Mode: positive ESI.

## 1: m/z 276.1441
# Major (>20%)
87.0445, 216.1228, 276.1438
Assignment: Likely 2-[bis(2-acetyloxyethyl)amino]ethyl acetate, CC(=O)OCCN(CCOC(C)=O)CCOC(C)=O (C12H21NO6, [M+H]+). Confidence 0.76. Observed at 1.3 min.
Peak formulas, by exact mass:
87.0445: C4H7O2+
216.1228: C10H18NO4+ (loss of C2H4O2)
276.1438: C12H22NO6+ (precursor)
Chance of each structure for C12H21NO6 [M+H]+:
2-[bis(2-acetyloxyethyl)amino]ethyl acetate, CC(=O)OCCN(CCOC(C)=O)CCOC(C)=O 76%
none of these 24%

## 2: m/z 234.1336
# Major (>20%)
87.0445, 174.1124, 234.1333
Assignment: Tentatively 2-[2-acetyloxyethyl(2-hydroxyethyl)amino]ethyl acetate, CC(=O)OCCN(CCO)CCOC(C)=O (C10H19NO5, [M+H]+). Likely class: Carboxylic acids and derivatives. Confidence 0.64. Observed at 1.1 min.
Peak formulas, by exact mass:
87.0445: C4H7O2+
174.1124: C8H16NO3+ (loss of C2H4O2)
234.1333: C10H20NO5+ (precursor)
Chance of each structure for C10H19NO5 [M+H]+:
2-[2-acetyloxyethyl(2-hydroxyethyl)amino]ethyl acetate, CC(=O)OCCN(CCO)CCOC(C)=O 64%
none of these 36%

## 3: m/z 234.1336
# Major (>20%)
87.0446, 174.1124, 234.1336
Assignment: Tentatively 2-[2-acetyloxyethyl(2-hydroxyethyl)amino]ethyl acetate, CC(=O)OCCN(CCO)CCOC(C)=O (C10H19NO5, [M+H]+). Likely class: Carboxylic acids and derivatives. Confidence 0.64. Observed at 1.4 min.
Peak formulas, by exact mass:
87.0446: C4H7O2+
174.1124: C8H16NO3+ (loss of C2H4O2)
234.1336: C10H20NO5+ (precursor)
Chance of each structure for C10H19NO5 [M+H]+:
2-[2-acetyloxyethyl(2-hydroxyethyl)amino]ethyl acetate, CC(=O)OCCN(CCO)CCOC(C)=O 64%
none of these 36%

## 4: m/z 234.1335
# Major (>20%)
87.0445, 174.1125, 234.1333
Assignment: Tentatively 2-[2-acetyloxyethyl(2-hydroxyethyl)amino]ethyl acetate, CC(=O)OCCN(CCO)CCOC(C)=O (C10H19NO5, [M+H]+). Likely class: Carboxylic acids and derivatives. Confidence 0.64. Observed at 1.3 min.
Peak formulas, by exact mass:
87.0445: C4H7O2+
174.1125: C8H16NO3+ (loss of C2H4O2)
234.1333: C10H20NO5+ (precursor)
Chance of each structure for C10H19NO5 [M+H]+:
2-[2-acetyloxyethyl(2-hydroxyethyl)amino]ethyl acetate, CC(=O)OCCN(CCO)CCOC(C)=O 64%
none of these 36%

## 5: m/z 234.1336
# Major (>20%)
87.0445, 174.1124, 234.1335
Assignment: Tentatively 2-[2-acetyloxyethyl(2-hydroxyethyl)amino]ethyl acetate, CC(=O)OCCN(CCO)CCOC(C)=O (C10H19NO5, [M+H]+). Likely class: Carboxylic acids and derivatives. Confidence 0.64. Observed at 1.2 min.
Peak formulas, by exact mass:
87.0445: C4H7O2+
174.1124: C8H16NO3+ (loss of C2H4O2)
234.1335: C10H20NO5+ (precursor)
Chance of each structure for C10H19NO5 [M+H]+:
2-[2-acetyloxyethyl(2-hydroxyethyl)amino]ethyl acetate, CC(=O)OCCN(CCO)CCOC(C)=O 64%
none of these 36%

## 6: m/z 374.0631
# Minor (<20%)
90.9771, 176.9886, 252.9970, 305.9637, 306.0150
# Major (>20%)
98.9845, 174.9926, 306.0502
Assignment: Tentative formulas, best first: C12H18NNaO9P+ (score 0.10, explains 84%). Observed at 1.4 min.

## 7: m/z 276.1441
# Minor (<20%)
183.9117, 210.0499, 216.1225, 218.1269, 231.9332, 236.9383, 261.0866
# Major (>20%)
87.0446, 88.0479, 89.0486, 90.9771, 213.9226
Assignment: Tentative composition C12H22NO6+. Observed at 1.2 min.

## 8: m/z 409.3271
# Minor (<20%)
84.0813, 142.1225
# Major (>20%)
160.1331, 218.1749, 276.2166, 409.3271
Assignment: Likely formula C20H44N2O6 ([M+H]+, ion C20H45N2O6+). Confidence 0.83. Observed at 1.3 min.
Peak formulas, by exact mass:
84.0813: C5H10N+
142.1225: C8H16NO+
160.1331: C8H18NO2+
218.1749: C11H24NO3+
276.2166: C14H30NO4+
409.3271: C20H45N2O6+ (precursor)
Chance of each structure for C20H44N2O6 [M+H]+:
CC(O)COC(C)CN(CCN(CC(C)O)CC(C)OCC(C)O)CC(C)O (in silico) 10%
none of these 90%

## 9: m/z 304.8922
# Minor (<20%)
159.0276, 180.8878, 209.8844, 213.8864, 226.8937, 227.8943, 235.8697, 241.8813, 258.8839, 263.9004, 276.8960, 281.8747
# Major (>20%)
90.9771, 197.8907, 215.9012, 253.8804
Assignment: Likely inorganic or metal-containing ion. Confidence 0.80. Observed at 1.3 min.

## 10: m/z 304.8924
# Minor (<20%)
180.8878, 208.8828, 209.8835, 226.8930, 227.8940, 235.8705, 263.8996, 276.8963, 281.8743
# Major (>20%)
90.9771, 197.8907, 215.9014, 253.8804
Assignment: Likely inorganic or metal-containing ion. Confidence 0.80. Observed at 1.4 min.

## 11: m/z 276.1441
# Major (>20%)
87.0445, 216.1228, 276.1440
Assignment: Likely 2-[bis(2-acetyloxyethyl)amino]ethyl acetate, CC(=O)OCCN(CCOC(C)=O)CCOC(C)=O (C12H21NO6, [M+H]+). Likely class: Carboxylic acids and derivatives. Confidence 0.76. Observed at 1.4 min.
Peak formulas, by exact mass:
87.0445: C4H7O2+
216.1228: C10H18NO4+ (loss of C2H4O2)
276.1440: C12H22NO6+ (precursor)
Chance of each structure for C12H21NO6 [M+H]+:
2-[bis(2-acetyloxyethyl)amino]ethyl acetate, CC(=O)OCCN(CCOC(C)=O)CCOC(C)=O 76%
none of these 24%

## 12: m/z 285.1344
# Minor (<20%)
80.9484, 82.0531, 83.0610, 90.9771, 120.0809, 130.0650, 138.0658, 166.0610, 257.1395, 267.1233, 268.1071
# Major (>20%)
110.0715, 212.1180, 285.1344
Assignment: Likely CYCLO(-HIS-PHE), O=C1NC(Cc2cnc[nH]2)C(=O)NC1Cc1ccccc1 or a close isomer (C15H16N4O2, [M+H]+). Likely class: Carboxylic acids and derivatives. Confidence 0.70. Observed at 1.4 min.
Peak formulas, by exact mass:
83.0610: C4H7N2+
110.0715: C5H8N3+
120.0809: C8H10N+
130.0650: C9H8N+
138.0658: C6H8N3O+
166.0610: C7H8N3O2+
212.1180: C13H14N3+ (loss of C2H3NO2)
257.1395: C14H17N4O+ (loss of CO)
267.1233: C15H15N4O+ (loss of H2O)
268.1071: C15H14N3O2+ (loss of NH3)
285.1344: C15H17N4O2+ (precursor)
Chance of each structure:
CYCLO(-HIS-PHE), O=C1NC(Cc2cnc[nH]2)C(=O)NC1Cc1ccccc1 as [M+H]+ 70%
Phe-his, NC(Cc1ccccc1)C(=O)NC(Cc1cnc[nH]1)C(=O)O as [M+H-H2O]+ 9%
none of these 21%

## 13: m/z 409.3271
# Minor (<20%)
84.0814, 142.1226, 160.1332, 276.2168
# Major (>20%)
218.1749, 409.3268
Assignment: Likely formula C20H44N2O6 ([M+H]+, ion C20H45N2O6+). Confidence 0.83. Observed at 1.2 min.
Peak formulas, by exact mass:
84.0814: C5H10N+
142.1226: C8H16NO+
160.1332: C8H18NO2+
218.1749: C11H24NO3+
276.2168: C14H30NO4+
409.3268: C20H45N2O6+ (precursor)
Chance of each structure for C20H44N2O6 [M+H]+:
CC(O)COC(C)CN(CCN(CC(C)O)CC(C)OCC(C)O)CC(C)O (in silico) 10%
none of these 90%

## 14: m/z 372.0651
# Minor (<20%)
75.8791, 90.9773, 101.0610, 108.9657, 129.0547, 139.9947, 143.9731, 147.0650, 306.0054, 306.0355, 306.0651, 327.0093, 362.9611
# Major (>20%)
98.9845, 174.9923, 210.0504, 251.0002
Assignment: Likely inorganic or metal-containing ion. A better scan would help confirm this. Confidence 0.75. Observed at 1.3 min.

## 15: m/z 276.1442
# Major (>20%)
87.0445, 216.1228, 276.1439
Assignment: Likely 2-[bis(2-acetyloxyethyl)amino]ethyl acetate, CC(=O)OCCN(CCOC(C)=O)CCOC(C)=O (C12H21NO6, [M+H]+). Likely class: Carboxylic acids and derivatives. Confidence 0.76. Observed at 1.2 min.
Peak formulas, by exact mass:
87.0445: C4H7O2+
216.1228: C10H18NO4+ (loss of C2H4O2)
276.1439: C12H22NO6+ (precursor)
Chance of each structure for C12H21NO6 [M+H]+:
2-[bis(2-acetyloxyethyl)amino]ethyl acetate, CC(=O)OCCN(CCOC(C)=O)CCOC(C)=O 76%
none of these 24%

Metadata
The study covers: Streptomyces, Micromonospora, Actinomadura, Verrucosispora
Mass spectrometer: Q Exactive
This injection: strain: PTE-014; method: Q Exactive, C18, positive mode; material: bacterial culture crude extract; extract: ethyl acetate; time: 7 days; medium: medium A1
Dataset: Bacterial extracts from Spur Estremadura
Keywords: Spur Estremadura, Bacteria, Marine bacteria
